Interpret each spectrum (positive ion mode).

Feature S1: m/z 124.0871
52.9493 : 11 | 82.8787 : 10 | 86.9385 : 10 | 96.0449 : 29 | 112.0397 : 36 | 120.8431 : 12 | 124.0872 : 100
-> Best ion formula, uncertain: C6H10N3+. Observed at 360 s.

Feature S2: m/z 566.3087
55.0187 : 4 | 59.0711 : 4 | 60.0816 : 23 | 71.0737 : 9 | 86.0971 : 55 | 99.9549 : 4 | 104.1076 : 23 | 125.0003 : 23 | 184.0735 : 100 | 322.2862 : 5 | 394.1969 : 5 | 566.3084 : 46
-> Fragments with one fitting formula: 104.1076 C5H14NO+, 86.0971 C5H12N+, 60.0816 C3H10N+. Formula candidates: C31H45NNaO7+, score 0.24. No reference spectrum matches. Observed at 360 s.

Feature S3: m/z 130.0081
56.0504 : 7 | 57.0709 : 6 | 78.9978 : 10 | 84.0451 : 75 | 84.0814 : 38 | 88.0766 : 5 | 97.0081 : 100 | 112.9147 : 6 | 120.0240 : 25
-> Probably not a sample metabolite as such: aluminium adduct ion, AlC3H5NO3+. Confidence 0.52. Observed at 360 s.

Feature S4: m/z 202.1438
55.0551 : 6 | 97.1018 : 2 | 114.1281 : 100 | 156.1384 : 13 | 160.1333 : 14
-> [M+H]+ of C10H19NO3, probably N-Acetylaminooctanoic acid, CCCCCCC(NC(C)=O)C(=O)O. Class: Carboxylic acids and derivatives. Confidence 0.73. Observed at 362 s.
Assigned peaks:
55.0551: C4H7+
114.1281: C7H16N+
156.1384: C9H18NO+
160.1333: C8H18NO2+
Possible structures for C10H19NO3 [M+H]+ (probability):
N-Acetylaminooctanoic acid, CCCCCCC(NC(C)=O)C(=O)O 0.73
something else 0.27

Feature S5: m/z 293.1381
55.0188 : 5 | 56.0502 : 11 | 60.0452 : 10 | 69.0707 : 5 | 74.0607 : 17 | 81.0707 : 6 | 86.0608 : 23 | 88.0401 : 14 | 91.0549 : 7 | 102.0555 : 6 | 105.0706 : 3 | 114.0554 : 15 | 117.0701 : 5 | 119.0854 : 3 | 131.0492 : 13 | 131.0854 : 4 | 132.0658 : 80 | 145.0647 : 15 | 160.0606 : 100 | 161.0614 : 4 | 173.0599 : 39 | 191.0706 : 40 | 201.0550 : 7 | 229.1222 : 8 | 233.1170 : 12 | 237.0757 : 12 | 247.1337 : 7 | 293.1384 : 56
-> Best ion formula, uncertain: C16H21O5+. This spectrum alone may not be enough to confirm it. Some main peaks are unassigned, so the spectrum may be mixed. Observed at 364 s.

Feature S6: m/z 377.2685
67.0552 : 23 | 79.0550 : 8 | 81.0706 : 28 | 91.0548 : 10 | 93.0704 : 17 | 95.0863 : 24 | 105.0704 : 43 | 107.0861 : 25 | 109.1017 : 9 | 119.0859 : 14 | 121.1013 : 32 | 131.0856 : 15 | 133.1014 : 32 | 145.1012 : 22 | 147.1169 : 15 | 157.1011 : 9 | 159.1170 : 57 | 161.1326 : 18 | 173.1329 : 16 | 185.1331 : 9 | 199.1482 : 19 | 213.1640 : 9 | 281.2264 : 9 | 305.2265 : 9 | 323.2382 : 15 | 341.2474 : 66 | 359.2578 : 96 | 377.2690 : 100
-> Likely formula C23H36O4 ([M+H]+, ion C23H37O4+). Class: Steroids and steroid derivatives. Confidence 0.82. Observed at 367 s.
Assigned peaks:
67.0552: C5H7+
79.0550: C6H7+
81.0706: C6H9+
91.0548: C7H7+
93.0704: C7H9+
95.0863: C7H11+
105.0704: C8H9+
107.0861: C8H11+
109.1017: C8H13+
119.0859: C9H11+
121.1013: C9H13+
131.0856: C10H11+
133.1014: C10H13+
145.1012: C11H13+
147.1169: C11H15+
157.1011: C12H13+
159.1170: C12H15+
161.1326: C12H17+
173.1329: C13H17+
185.1331: C14H17+
199.1482: C15H19+
213.1640: C16H21+
281.2264: C21H29+
305.2265: C23H29+
323.2382: C23H31O+
377.2690: precursor
Possible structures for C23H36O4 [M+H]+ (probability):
CC(CC(=O)O)C1CCC2C3CC(O)C4CC(=O)CCC4(C)C3CCC12C 0.12
Nor-3k, 7a-COOH, CC(CC(=O)O)C1CCC2C3C(O)CC4CC(=O)CCC4(C)C3CCC12C 0.04
CC(CC(=O)O)C1CCC2C3C=CC4CC(O)CCC4(C)C3CC(O)C12C 0.04
something else 0.80

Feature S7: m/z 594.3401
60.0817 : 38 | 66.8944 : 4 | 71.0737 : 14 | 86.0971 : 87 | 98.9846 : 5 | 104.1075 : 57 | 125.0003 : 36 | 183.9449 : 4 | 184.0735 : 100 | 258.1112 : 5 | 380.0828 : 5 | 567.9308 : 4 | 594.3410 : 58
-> Formula candidates: C28H53NO10P+, score 0.62; C33H49NNaO7+, score 0.31. If right, neutral C28H52NO10P, [M+H]+. Under C28H53NO10P+: main product ions: 258.1112 C8H21NO6P+, 184.0735 C5H15NO4P+, 125.0003 C2H6O4P+, 104.1075 C5H14NO+, 98.9846 H4O4P+, 86.0971 C5H12N+, 60.0817 C3H10N+. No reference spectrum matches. Observed at 369 s.

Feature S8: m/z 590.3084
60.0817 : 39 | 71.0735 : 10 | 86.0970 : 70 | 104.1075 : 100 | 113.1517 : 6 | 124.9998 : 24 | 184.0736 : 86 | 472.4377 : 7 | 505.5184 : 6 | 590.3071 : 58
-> Formula candidates: C28H49NO10P+, score 0.51; C33H45NNaO7+, score 0.31. If right, neutral C28H48NO10P, [M+H]+. Under C28H49NO10P+: fragments: 184.0736 C5H15NO4P+, 124.9998 C2H6O4P+, 104.1075 C5H14NO+, 86.0970 C5H12N+, 60.0817 C3H10N+. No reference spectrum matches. Observed at 373 s.

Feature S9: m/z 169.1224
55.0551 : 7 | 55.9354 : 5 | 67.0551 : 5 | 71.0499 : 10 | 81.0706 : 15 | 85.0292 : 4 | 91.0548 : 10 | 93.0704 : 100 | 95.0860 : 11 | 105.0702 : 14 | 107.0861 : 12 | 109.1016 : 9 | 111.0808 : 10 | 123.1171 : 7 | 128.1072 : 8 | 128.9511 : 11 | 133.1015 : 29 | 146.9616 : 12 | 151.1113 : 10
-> Likely formula C10H16O2 ([M+H]+, ion C10H17O2+). Confidence 0.89. Observed at 378 s.
Assigned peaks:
55.0551: C4H7+
67.0551: C5H7+
71.0499: C4H7O+
81.0706: C6H9+
85.0292: C4H5O2+
91.0548: C7H7+
93.0704: C7H9+
95.0860: C7H11+
105.0702: C8H9+
107.0861: C8H11+
109.1016: C8H13+
111.0808: C7H11O+
123.1171: C9H15+
133.1015: C10H13+

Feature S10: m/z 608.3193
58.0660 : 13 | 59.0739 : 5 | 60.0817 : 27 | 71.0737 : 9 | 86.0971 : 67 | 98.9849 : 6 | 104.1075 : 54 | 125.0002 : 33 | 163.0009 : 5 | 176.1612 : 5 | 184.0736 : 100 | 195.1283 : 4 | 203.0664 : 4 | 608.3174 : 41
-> Best ion formula, uncertain: C28H51NO11P+. This ion alone may not settle the call. Confidence 0.53. Observed at 386 s.
Assigned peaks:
58.0660: C3H8N+
60.0817: C3H10N+
86.0971: C5H12N+
98.9849: H4O4P+
104.1075: C5H14NO+
125.0002: C2H6O4P+
163.0009: CH8O7P+
184.0736: C5H15NO4P+
608.3174: precursor

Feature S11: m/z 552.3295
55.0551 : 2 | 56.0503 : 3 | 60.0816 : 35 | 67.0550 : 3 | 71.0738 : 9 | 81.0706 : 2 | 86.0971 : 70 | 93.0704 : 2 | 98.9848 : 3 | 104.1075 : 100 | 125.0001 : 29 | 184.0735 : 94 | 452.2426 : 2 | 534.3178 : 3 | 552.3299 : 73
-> Tentatively the lipid LPC 18:2;O2 (C26H50NO9P, [M+H]+). Confidence 0.90. Observed at 388 s.
Assigned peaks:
60.0816: C3H10N+
86.0971: C5H12N+
104.1075: C5H14NO+
125.0001: C2H6O4P+
184.0735: C5H15NO4P+
552.3299: precursor

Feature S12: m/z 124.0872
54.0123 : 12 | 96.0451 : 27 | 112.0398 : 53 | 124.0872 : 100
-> Best ion formula, uncertain: C6H10N3+. Observed at 393 s.

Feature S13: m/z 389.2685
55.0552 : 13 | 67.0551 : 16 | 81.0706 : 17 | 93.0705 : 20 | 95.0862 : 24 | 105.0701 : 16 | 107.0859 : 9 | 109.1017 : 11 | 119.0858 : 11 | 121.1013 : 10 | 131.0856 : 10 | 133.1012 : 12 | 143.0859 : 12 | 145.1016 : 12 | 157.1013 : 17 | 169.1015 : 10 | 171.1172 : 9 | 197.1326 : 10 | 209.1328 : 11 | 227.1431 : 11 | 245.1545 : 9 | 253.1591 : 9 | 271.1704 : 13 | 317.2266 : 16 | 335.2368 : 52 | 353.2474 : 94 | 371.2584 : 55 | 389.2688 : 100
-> Ion formula C24H37O4+; adduct and structure open. Class: Steroids and steroid derivatives. Confidence 1.00. Observed at 398 s.
Assigned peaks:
55.0552: C4H7+
67.0551: C5H7+
81.0706: C6H9+
93.0705: C7H9+
95.0862: C7H11+
105.0701: C8H9+
107.0859: C8H11+
109.1017: C8H13+
119.0858: C9H11+
121.1013: C9H13+
131.0856: C10H11+
133.1012: C10H13+
143.0859: C11H11+
145.1016: C11H13+
157.1013: C12H13+
169.1015: C13H13+
171.1172: C13H15+
197.1326: C15H17+
209.1328: C16H17+
227.1431: C16H19O+
245.1545: C16H21O2+
271.1704: C18H23O2+
317.2266: C24H29+
371.2584: C24H35O3+
389.2688: precursor
Possible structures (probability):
CC(CCC(=O)O)C1CCC2C3C(=O)C(O)C4CC(O)CCC4(C)C3CCC12C as [M+H-H2O]+ 0.30
9(11),(5beta)-Cholenic acid-3alpha-ol-12-one, CC(CCC(=O)O)C1CCC2C3CCC4CC(O)CCC4(C)C3=CC(=O)C12C as [M+H]+ 0.07
3beta-Hydroxy-11-oxo-5beta-chol-8-en-24-oic Acid, CC(CCC(=O)O)C1CCC2C3=C(C(=O)CC21C)C1(C)CCC(O)CC1CC3 as [M+H]+ 0.05
3,6-Diketocholanic acid, CC(CCC(=O)O)C1CCC2C3CC(=O)C4CC(=O)CCC4(C)C3CCC12C as [M+H]+ 0.04
something else 0.54

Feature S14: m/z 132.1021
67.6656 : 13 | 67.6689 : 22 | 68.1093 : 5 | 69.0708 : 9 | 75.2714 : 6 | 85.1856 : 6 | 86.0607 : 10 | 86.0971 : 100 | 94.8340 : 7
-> Tentatively Isoleucine, CCC(C)C(N)C(=O)O or a related isomer (C6H13NO2, [M+H]+). Class: Carboxylic acids and derivatives. Confidence 0.53. Observed at 398 s.
Assigned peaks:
69.0708: C5H9+
86.0607: C4H8NO+
86.0971: C5H12N+
Possible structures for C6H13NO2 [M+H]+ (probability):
Isoleucine, CCC(C)C(N)C(=O)O 0.53
Leucine, CC(C)CC(N)C(=O)O 0.09
Norleucine, CCCCC(N)C(=O)O 0.03
something else 0.35

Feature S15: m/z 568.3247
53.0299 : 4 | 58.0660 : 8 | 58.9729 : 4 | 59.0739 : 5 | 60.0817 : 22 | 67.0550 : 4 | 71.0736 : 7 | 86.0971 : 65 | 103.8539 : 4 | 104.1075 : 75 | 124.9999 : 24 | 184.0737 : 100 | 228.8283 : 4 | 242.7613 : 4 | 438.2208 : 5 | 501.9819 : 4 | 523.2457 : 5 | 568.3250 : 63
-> Tentatively the lipid PC 18:1;O2 (C26H50NO10P, [M+H]+). Confidence 0.66. Observed at 404 s.
Assigned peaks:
58.0660: C3H8N+
60.0817: C3H10N+
86.0971: C5H12N+
104.1075: C5H14NO+
124.9999: C2H6O4P+
184.0737: C5H15NO4P+
568.3250: precursor

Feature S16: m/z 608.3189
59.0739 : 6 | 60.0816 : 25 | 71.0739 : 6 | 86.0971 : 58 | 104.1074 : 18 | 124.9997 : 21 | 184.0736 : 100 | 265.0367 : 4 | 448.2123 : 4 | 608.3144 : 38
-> Formula candidates: C28H51NO11P+, score 0.53; C33H47NNaO8+, score 0.34. If right, neutral C28H50NO11P, [M+H]+. Under C28H51NO11P+: main product ions: 448.2123 C20H35NO8P+, 184.0736 C5H15NO4P+, 124.9997 C2H6O4P+, 104.1074 C5H14NO+, 86.0971 C5H12N+, 60.0816 C3H10N+. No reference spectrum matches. Observed at 420 s.

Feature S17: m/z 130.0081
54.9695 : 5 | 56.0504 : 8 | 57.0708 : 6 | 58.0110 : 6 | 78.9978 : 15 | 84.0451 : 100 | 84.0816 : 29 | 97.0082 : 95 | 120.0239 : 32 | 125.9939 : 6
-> Probably not a sample metabolite as such: aluminium adduct ion, AlC3H5NO3+. Confidence 0.52. Observed at 422 s.

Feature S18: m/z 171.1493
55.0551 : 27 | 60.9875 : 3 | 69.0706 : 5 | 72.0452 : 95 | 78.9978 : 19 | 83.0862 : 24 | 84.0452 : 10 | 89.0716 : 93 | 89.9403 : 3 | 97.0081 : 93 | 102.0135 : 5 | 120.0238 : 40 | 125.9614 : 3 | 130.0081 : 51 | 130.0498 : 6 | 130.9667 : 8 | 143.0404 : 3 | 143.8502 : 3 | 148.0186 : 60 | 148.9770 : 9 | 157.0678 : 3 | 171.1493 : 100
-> Likely formula C9H18N2O ([M+H]+, ion C9H19N2O+). Observed at 430 s.

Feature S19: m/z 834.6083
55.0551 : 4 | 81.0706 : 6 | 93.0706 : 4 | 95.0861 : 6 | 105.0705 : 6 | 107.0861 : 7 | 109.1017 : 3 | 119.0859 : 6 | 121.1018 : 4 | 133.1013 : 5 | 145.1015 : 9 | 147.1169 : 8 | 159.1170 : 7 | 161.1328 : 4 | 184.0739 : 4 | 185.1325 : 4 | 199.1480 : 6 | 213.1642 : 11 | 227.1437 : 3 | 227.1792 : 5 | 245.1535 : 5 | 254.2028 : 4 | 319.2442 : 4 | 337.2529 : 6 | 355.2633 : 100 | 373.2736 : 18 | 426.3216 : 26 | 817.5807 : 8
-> Tentatively cholic acid, CC(CCC(=O)O)C1CCC2C3C(O)CC4CC(O)CCC4(C)C3CC(O)C12C (C24H40O5, [2M+NH4]+). Class: Steroids and steroid derivatives. This ion alone may not settle the call. Confidence 0.53. Observed at 434 s.
Assigned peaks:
55.0551: C4H7+
81.0706: C6H9+
95.0861: C7H11+
105.0705: C8H9+
107.0861: C8H11+
119.0859: C9H11+
121.1018: C9H13+
133.1013: C10H13+
145.1015: C11H13+
147.1169: C11H15+
159.1170: C12H15+
185.1325: C14H17+
213.1642: C16H21+
337.2529: C24H33O+
355.2633: C24H35O2+
426.3216: C24H44NO5+

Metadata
Mass spectrometer: Q Exactive
Preparation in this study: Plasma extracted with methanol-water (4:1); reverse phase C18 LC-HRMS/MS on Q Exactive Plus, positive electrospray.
Run type: pooled QC
Method: C18 positive, Q Exactive Plus
Project: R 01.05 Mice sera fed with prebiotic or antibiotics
